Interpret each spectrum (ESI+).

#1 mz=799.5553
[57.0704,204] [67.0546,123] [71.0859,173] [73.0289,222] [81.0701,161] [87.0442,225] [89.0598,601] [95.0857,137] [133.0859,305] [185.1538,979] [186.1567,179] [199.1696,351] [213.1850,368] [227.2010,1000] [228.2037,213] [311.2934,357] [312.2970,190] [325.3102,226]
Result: By mass alone: 95.0857 C7H11+, 89.0598 C4H9O2+, 87.0442 C4H7O2+, 81.0701 C6H9+, 73.0289 C3H5O2+, 71.0859 C5H11+, 67.0546 C5H7+, 57.0704 C4H9+. RT = 9.0 min

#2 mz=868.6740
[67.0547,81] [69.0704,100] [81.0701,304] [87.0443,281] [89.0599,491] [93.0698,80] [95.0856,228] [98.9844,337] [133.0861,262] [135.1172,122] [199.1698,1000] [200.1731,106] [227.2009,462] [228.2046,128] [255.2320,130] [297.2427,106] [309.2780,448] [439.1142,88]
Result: By mass alone: 135.1172 C10H15+, 95.0856 C7H11+, 93.0698 C7H9+, 89.0599 C4H9O2+, 87.0443 C4H7O2+, 81.0701 C6H9+, 69.0704 C5H9+, 67.0547 C5H7+. RT = 9.3 min

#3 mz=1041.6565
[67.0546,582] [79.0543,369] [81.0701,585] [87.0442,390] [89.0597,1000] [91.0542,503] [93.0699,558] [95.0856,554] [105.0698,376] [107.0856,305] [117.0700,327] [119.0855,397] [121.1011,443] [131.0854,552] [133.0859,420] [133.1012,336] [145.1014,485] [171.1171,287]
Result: By mass alone: 171.1171 C13H15+, 145.1014 C11H13+, 131.0854 C10H11+, 121.1011 C9H13+, 119.0855 C9H11+, 117.0700 C9H9+, 107.0856 C8H11+, 105.0698 C8H9+, 95.0856 C7H11+, 93.0699 C7H9+, 91.0542 C7H7+, 89.0597 C4H9O2+, 87.0442 C4H7O2+, 81.0701 C6H9+, 79.0543 C6H7+, 67.0546 C5H7+. RT = 8.0 min

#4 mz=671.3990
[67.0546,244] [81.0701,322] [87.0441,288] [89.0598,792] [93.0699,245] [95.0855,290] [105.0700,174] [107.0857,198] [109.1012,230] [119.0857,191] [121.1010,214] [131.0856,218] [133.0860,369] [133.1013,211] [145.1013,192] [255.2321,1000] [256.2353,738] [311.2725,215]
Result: By mass alone: 145.1013 C11H13+, 131.0856 C10H11+, 121.1010 C9H13+, 119.0857 C9H11+, 109.1012 C8H13+, 107.0857 C8H11+, 105.0700 C8H9+, 95.0855 C7H11+, 93.0699 C7H9+, 89.0598 C4H9O2+, 87.0441 C4H7O2+, 81.0701 C6H9+, 67.0546 C5H7+. RT = 7.5 min

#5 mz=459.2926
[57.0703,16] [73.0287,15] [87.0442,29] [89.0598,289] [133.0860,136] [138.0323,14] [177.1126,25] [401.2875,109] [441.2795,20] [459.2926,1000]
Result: By mass alone: 89.0598 C4H9O2+, 87.0442 C4H7O2+, 73.0287 C3H5O2+, 57.0703 C4H9+. RT = 6.4 min

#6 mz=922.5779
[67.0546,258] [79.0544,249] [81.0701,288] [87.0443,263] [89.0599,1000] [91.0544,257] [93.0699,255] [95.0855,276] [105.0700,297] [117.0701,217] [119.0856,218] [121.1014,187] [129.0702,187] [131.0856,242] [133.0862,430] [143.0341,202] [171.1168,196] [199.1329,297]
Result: By mass alone: 171.1168 C13H15+, 143.0341 C6H7O4+, 131.0856 C10H11+, 129.0702 C10H9+, 121.1014 C9H13+, 119.0856 C9H11+, 117.0701 C9H9+, 105.0700 C8H9+, 95.0855 C7H11+, 93.0699 C7H9+, 91.0544 C7H7+, 89.0599 C4H9O2+, 87.0443 C4H7O2+, 81.0701 C6H9+, 79.0544 C6H7+, 67.0546 C5H7+. RT = 7.5 min

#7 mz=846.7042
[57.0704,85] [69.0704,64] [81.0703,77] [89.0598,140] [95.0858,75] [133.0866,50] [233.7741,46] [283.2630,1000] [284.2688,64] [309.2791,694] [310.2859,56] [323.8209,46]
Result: By mass alone: 95.0858 C7H11+, 89.0598 C4H9O2+, 81.0703 C6H9+, 69.0704 C5H9+, 57.0704 C4H9+. RT = 9.3 min

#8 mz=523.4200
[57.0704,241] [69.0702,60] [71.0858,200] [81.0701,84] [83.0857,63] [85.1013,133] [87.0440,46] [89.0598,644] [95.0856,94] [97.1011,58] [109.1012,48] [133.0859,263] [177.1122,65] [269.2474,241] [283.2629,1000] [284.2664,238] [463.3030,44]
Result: Ion formula probably C28H59O8+. Another ion of the same compound would help confirm this. RT = 7.9 min.
Assigned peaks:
283.2629: C18H35O2+
269.2474: C17H33O2+
109.1012: C8H13+
97.1011: C7H13+
95.0856: C7H11+
87.0440: C4H7O2+
85.1013: C6H13+
83.0857: C6H11+
81.0701: C6H9+
71.0858: C5H11+
69.0702: C5H9+
57.0704: C4H9+

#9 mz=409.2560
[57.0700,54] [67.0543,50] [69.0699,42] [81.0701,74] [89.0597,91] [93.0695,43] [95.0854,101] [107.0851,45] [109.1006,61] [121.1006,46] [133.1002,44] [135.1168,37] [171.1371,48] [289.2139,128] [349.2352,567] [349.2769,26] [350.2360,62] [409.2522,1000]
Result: Neutral losses: C2H4O2 to 349.2352. By mass alone: 135.1168 C10H15+, 121.1006 C9H13+, 109.1006 C8H13+, 107.0851 C8H11+, 95.0854 C7H11+, 93.0695 C7H9+, 89.0597 C4H9O2+, 81.0701 C6H9+, 69.0699 C5H9+, 67.0543 C5H7+, 57.0700 C4H9+. RT = 7.2 min

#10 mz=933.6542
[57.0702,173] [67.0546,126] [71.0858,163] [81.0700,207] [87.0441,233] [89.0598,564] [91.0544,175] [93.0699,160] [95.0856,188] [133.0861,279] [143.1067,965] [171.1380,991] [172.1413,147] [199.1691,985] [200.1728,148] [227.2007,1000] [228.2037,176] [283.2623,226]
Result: By mass alone: 171.1380 C10H19O2+, 143.1067 C8H15O2+, 95.0856 C7H11+, 93.0699 C7H9+, 91.0544 C7H7+, 89.0598 C4H9O2+, 87.0441 C4H7O2+, 81.0700 C6H9+, 71.0858 C5H11+, 67.0546 C5H7+, 57.0702 C4H9+. RT = 8.1 min

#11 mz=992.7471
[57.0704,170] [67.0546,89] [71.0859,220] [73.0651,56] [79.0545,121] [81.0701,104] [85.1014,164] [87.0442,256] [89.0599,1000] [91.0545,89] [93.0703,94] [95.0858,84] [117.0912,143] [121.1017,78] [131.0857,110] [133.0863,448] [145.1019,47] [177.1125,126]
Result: Tentatively CCCCCCCCCCCCCCCCCCOCCOCCOCCOCCOCCOCCOCCOCCOCCOCCOCCOCCOCCOCCOCCOCCO or a related isomer (C50H102O17, [M+NH4]+). RT = 9.0 min.
Possible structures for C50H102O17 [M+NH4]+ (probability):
CCCCCCCCCCCCCCCCCCOCCOCCOCCOCCOCCOCCOCCOCCOCCOCCOCCOCCOCCOCCOCCOCCO 0.60
something else 0.40
Assigned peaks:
145.1019: C11H13+
131.0857: C10H11+
121.1017: C9H13+
117.0912: C6H13O2+
95.0858: C7H11+
93.0703: C7H9+
91.0545: C7H7+
89.0599: C4H9O2+
87.0442: C4H7O2+
85.1014: C6H13+
81.0701: C6H9+
79.0545: C6H7+
73.0651: C4H9O+
71.0859: C5H11+
67.0546: C5H7+
57.0704: C4H9+

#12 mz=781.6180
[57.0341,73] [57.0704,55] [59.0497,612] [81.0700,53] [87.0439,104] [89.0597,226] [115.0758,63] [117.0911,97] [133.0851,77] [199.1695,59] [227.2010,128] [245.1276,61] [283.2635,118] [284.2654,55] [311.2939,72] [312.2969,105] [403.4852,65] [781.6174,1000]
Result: By mass alone: 117.0911 C6H13O2+, 115.0758 C6H11O2+, 89.0597 C4H9O2+, 87.0439 C4H7O2+, 81.0700 C6H9+, 59.0497 C3H7O+, 57.0704 C4H9+, 57.0341 C3H5O+. RT = 9.4 min

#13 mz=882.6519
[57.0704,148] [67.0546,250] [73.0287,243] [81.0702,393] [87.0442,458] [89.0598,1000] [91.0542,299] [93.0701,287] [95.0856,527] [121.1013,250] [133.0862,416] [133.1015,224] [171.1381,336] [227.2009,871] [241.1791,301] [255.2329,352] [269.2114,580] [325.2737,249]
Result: By mass alone: 171.1381 C10H19O2+, 121.1013 C9H13+, 95.0856 C7H11+, 93.0701 C7H9+, 91.0542 C7H7+, 89.0598 C4H9O2+, 87.0442 C4H7O2+, 81.0702 C6H9+, 73.0287 C3H5O2+, 67.0546 C5H7+, 57.0704 C4H9+. RT = 8.9 min

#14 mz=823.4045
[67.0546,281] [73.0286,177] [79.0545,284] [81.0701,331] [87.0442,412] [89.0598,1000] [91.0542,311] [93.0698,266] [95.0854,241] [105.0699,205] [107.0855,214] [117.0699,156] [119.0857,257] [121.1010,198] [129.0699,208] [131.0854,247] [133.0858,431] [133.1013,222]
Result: By mass alone: 131.0854 C10H11+, 129.0699 C10H9+, 121.1010 C9H13+, 119.0857 C9H11+, 117.0699 C9H9+, 107.0855 C8H11+, 105.0699 C8H9+, 95.0854 C7H11+, 93.0698 C7H9+, 91.0542 C7H7+, 89.0598 C4H9O2+, 87.0442 C4H7O2+, 81.0701 C6H9+, 79.0545 C6H7+, 73.0286 C3H5O2+, 67.0546 C5H7+. RT = 7.1 min

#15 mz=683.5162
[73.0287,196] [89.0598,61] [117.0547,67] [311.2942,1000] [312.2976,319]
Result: By mass alone: 117.0547 C5H9O3+, 89.0598 C4H9O2+, 73.0287 C3H5O2+. RT = 9.1 min

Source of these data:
Species: Homo sapiens
Mass spectrometer: Q Exactive
Study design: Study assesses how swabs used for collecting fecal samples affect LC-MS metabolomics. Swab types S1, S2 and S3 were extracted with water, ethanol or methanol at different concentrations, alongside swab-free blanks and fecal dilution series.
Material: feces
Method: C18 RP-UHPLC Q Exactive positive
Swab type: S1
Extract: 90% ethanol
Title: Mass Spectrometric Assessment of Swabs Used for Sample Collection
